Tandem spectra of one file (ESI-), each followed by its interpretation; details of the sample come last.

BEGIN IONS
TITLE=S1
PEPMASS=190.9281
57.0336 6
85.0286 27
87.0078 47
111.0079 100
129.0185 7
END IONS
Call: Reads as inorganic or metal-containing ion. This scan alone may not settle the call. Confidence 0.78. The spectrum may be mixed. tR 3.1 min. Energy setting: 57.

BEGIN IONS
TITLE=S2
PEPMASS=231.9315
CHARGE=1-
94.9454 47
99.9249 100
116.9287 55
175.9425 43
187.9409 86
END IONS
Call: Reads as inorganic or metal-containing ion. Confidence 0.65. tR 3.1 min. Energy setting: 57.

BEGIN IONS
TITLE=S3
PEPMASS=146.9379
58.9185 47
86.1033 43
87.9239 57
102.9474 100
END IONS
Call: Reads as inorganic or metal-containing ion. Confidence 0.65. tR 3.1 min. Energy setting: 57.

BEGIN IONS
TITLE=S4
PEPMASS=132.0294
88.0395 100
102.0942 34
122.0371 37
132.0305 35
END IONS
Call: C4H6NO4-; most likely C4H7NO4 as [M-H]-. No structure assigned. Confidence 0.76. tR 3.1 min. Energy setting: 57.
Candidates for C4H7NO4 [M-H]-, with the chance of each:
- 0.36 Aspartic acid, NC(CC(=O)O)C(=O)O
- 0.04 Iminodiacetic acid, O=C(O)CNCC(=O)O
- 0.60 something else
Annotated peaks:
- 132.0305: C4H6NO4- precursor
- 88.0395: C3H6NO2- loss of CO2

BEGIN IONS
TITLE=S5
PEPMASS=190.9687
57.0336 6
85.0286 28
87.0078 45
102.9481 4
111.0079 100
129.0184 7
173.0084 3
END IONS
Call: No formula scored well. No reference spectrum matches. The spectrum may be mixed. tR 3.1 min. Energy setting: 57.

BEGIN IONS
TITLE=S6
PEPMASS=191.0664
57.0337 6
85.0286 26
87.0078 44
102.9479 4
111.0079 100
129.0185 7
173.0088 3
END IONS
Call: Tentative composition C6H11N2O5-. Confidence 0.80. The spectrum may be mixed. tR 3.1 min. Energy setting: 57.
Annotated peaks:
- 129.0185: C5H5O4- loss of CH6N2O
- 111.0079: C5H3O3- loss of CH8N2O2
- 87.0078: C3H3O3- loss of C3H8N2O2
- 85.0286: C4H5O2- loss of C2H6N2O3
- 57.0337: C3H5O- loss of C3H6N2O4

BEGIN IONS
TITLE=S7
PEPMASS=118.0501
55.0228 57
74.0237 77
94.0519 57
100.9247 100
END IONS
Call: Tentative composition C4H8NO3-. tR 3.1 min. Energy setting: 57.

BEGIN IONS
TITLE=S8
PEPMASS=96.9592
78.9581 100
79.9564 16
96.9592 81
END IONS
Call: Reads as inorganic or metal-containing ion. Confidence 0.65. The spectrum may be mixed. tR 3.1 min. Energy setting: 57.

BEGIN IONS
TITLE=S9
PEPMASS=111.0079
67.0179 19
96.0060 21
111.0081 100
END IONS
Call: Composition C5H3O3-; not identified further. This scan alone may not settle the call. tR 3.1 min. Energy setting: 57.

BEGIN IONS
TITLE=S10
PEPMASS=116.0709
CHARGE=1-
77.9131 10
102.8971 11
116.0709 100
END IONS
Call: Tentative composition C5H10NO2-. This scan alone may not settle the call. tR 3.2 min. Energy setting: 57.

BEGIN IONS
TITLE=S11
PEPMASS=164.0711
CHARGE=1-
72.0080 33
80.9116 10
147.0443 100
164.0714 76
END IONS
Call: C9H10NO2-; most likely C9H11NO2 as [M-H]-. No structure assigned. Confidence 0.82. tR 3.2 min. Energy setting: 57.
Candidates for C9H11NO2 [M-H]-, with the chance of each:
- 0.30 Phenylalanine, NC(Cc1ccccc1)C(=O)O
- 0.70 something else
Annotated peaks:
- 164.0714: C9H10NO2- precursor
- 147.0443: C9H7O2- loss of NH3
- 72.0080: C2H2NO2- loss of C7H8

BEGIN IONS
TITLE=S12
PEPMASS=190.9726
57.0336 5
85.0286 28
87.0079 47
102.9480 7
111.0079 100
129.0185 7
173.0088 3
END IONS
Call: No formula scored well. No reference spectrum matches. The spectrum may be mixed. tR 3.2 min. Energy setting: 57.

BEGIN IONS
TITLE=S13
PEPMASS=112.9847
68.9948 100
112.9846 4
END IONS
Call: [M-H]- of C2HF3O2; best candidate, uncertain: Trifluoroacetic acid, O=C(O)C(F)(F)F. Confidence 0.60. tR 3.2 min. Energy setting: 57.
Candidates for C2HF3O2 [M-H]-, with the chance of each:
- 0.60 Trifluoroacetic acid, O=C(O)C(F)(F)F
- 0.40 something else
Annotated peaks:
- 112.9846: C2F3O2- precursor
- 68.9948: CF3- loss of CO2

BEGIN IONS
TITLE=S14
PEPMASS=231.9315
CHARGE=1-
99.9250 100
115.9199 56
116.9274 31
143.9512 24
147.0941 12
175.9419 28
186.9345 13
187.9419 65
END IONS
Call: Reads as inorganic or metal-containing ion. Confidence 0.80. tR 3.2 min. Energy setting: 57.

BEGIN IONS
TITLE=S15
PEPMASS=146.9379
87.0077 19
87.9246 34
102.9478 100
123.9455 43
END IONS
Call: Probably not a sample metabolite as such: iron adduct ion, FeC2H3O4-. Confidence 0.96. tR 3.2 min. Energy setting: 57.

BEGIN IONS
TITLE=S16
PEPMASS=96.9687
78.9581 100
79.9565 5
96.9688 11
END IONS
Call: Tentative composition CH2ClO3-. This scan alone may not settle the call. Confidence 0.79. tR 3.2 min. Energy setting: 57.
Annotated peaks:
- 96.9688: CH2ClO3- precursor
- 78.9581: CClO2- loss of H2O

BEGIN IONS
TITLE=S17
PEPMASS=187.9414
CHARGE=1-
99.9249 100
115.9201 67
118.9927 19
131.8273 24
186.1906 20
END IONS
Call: Reads as inorganic or metal-containing ion. Confidence 0.65. tR 3.2 min. Energy setting: 57.

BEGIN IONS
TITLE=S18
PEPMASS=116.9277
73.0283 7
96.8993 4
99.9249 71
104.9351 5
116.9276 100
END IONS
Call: Reads as inorganic or metal-containing ion. Confidence 0.65. tR 3.2 min. Energy setting: 57.

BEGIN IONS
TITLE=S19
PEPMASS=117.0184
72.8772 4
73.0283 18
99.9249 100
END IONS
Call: Tentative composition C4H5O4-. The spectrum may be mixed. tR 3.2 min. Energy setting: 57.

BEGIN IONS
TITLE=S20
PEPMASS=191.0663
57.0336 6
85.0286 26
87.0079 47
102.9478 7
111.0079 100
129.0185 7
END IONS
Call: Tentative composition C6H11N2O5-. Confidence 0.80. The spectrum may be mixed. tR 3.2 min. Energy setting: 57.
Annotated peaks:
- 129.0185: C5H5O4- loss of CH6N2O
- 111.0079: C5H3O3- loss of CH8N2O2
- 87.0079: C3H3O3- loss of C3H8N2O2
- 85.0286: C4H5O2- loss of C2H6N2O3
- 57.0336: C3H5O- loss of C3H6N2O4

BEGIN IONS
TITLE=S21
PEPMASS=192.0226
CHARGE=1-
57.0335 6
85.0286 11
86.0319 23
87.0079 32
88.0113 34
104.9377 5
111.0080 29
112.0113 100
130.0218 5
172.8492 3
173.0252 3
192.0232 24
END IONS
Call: Tentative composition C6H7O7-. The selected precursor is its M+1 isotope peak. tR 3.2 min. Energy setting: 57.

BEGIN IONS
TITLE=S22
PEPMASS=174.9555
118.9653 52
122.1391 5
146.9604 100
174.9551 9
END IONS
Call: Reads as inorganic or metal-containing ion. This scan alone may not settle the call. Confidence 0.78. tR 3.2 min. Energy setting: 57.

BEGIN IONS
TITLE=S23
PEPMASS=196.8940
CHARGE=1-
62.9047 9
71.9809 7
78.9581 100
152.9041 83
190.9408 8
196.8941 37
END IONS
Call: Reads as inorganic or metal-containing ion. This scan alone may not settle the call. Confidence 0.78. tR 3.2 min. Energy setting: 57.

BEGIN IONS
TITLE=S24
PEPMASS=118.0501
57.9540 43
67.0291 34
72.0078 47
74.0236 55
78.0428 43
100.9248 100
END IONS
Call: Composition C4H8NO3-; not identified further. Much of the strong signal is not assigned to this ion. tR 3.2 min. Energy setting: 57.

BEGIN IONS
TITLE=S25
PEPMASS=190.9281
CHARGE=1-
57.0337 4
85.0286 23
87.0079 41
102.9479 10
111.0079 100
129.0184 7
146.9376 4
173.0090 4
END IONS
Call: Reads as inorganic or metal-containing ion. This scan alone may not settle the call. Confidence 0.78. The spectrum may be mixed. tR 3.2 min. Energy setting: 57.

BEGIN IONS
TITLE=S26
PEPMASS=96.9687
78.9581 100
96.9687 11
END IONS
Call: Tentative composition CH2ClO3-. This scan alone may not settle the call. Confidence 0.79. tR 3.3 min. Energy setting: 57.
Annotated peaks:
- 96.9687: CH2ClO3- precursor
- 78.9581: CClO2- loss of H2O

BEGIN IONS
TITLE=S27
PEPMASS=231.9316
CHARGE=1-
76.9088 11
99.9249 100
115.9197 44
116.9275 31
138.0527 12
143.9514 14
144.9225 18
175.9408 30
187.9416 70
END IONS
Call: Reads as inorganic or metal-containing ion. Confidence 0.80. tR 3.3 min. Energy setting: 57.

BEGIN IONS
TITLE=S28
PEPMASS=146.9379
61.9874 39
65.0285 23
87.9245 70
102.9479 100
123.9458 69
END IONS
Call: Reads as inorganic or metal-containing ion. Confidence 0.80. tR 3.3 min. Energy setting: 57.

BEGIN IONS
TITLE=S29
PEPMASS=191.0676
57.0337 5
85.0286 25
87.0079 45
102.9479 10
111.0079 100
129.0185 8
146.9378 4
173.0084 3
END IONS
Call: Tentative composition C6H11N2O5-. Confidence 0.80. The spectrum may be mixed. tR 3.3 min. Energy setting: 57.
Annotated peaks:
- 129.0185: C5H5O4- loss of CH6N2O
- 111.0079: C5H3O3- loss of CH8N2O2
- 87.0079: C3H3O3- loss of C3H8N2O2
- 85.0286: C4H5O2- loss of C2H6N2O3
- 57.0337: C3H5O- loss of C3H6N2O4

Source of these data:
Instrument: Thermo Q Exactive HF hybrid Orbitrap
Study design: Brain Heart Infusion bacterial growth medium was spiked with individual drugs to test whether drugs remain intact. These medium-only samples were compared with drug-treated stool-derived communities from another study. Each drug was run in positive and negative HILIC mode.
Sample: material: bacterial growth medium; medium: Brain Heart Infusion; treatment: Tolazamide; dose: 20 µM; run type: medium control
Data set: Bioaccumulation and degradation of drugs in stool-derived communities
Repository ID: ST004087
